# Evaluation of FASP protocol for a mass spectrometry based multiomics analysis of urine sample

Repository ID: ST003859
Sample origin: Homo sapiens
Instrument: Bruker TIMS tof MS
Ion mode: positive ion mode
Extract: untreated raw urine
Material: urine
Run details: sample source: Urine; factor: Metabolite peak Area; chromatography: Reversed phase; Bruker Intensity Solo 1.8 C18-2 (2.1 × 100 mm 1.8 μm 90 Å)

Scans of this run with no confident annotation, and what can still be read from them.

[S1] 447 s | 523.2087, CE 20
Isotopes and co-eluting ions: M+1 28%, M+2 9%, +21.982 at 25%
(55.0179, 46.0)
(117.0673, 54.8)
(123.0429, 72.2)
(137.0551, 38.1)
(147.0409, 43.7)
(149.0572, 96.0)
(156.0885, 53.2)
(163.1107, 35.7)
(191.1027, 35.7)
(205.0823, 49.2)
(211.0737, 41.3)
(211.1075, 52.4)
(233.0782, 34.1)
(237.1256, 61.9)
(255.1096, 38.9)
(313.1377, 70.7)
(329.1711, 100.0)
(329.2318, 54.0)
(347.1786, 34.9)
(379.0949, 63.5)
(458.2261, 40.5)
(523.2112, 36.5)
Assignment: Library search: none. Tentative formulas, best first: C21H35N2O13+ (score 0.26, explains 95%). Neutral losses: C6H8O6 to 347.1786. By mass alone: 55.0179 C3H3O+.

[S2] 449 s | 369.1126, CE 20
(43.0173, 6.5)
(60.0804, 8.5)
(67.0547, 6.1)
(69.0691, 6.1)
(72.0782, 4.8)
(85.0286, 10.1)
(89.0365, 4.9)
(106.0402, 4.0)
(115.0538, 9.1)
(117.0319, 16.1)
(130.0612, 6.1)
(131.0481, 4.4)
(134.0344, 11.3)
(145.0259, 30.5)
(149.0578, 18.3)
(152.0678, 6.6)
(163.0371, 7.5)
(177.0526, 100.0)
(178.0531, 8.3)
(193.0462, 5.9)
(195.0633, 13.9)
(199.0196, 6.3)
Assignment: Tentatively 3-O-Feruloylquinic acid, COc1cc(C=CC(=O)OC2CC(O)(C(=O)O)CC(O)C2O)ccc1O (C17H20O9, [M+H]+). Class: Cinnamic acids and derivatives. (p = 0.54) The spectrum may be mixed.
Peak formulas, by exact mass: 43.0173 C2H3O+; 67.0547 C5H7+; 69.0691 C5H9+; 85.0286 C4H5O2+; 89.0365 C7H5+; 115.0538 C9H7+; 117.0319 C8H5O+; 131.0481 C9H7O+; 145.0259 C9H5O2+; 149.0578 C9H9O2+; 163.0371 C9H7O3+; 177.0526 C10H9O3+; 195.0633 C10H11O4+
Chance of each structure for C17H20O9 [M+H]+: 3-O-Feruloylquinic acid, COc1cc(C=CC(=O)OC2CC(O)(C(=O)O)CC(O)C2O)ccc1O (0.54); COc1ccc(C=CC(=O)OC2CC(O)(C(=O)O)CC(O)C2O)cc1O (0.03); something else (0.43)

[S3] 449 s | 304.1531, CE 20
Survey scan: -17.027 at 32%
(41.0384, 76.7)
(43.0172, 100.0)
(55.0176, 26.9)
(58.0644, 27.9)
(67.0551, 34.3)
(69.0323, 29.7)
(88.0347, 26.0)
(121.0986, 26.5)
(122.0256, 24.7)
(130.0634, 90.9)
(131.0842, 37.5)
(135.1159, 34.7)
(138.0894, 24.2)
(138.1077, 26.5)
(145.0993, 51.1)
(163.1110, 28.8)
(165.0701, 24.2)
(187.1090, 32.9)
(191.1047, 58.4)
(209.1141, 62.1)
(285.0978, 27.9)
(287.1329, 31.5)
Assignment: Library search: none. Tentative formulas, best first: C17H22NO4+ (score 0.66, explains 75%); C14H26NO4S+ (score 0.21, explains 88%). If C17H22NO4+: assigned ions: 209.1141 C12H17O3+, 191.1047 C12H15O2+, 187.1090 C13H15O+, 165.0701 C13H9+, 163.1110 C11H15O+, 145.0993 C11H13+, 138.0894 C8H12NO+, 135.1159 C10H15+, 131.0842 C10H11+, 130.0634 C9H8N+, 69.0323 C4H5O+, 67.0551 C5H7+, 58.0644 C3H8N+, 55.0176 C3H3O+, 43.0172 C2H3O+, 41.0384 C3H5+.
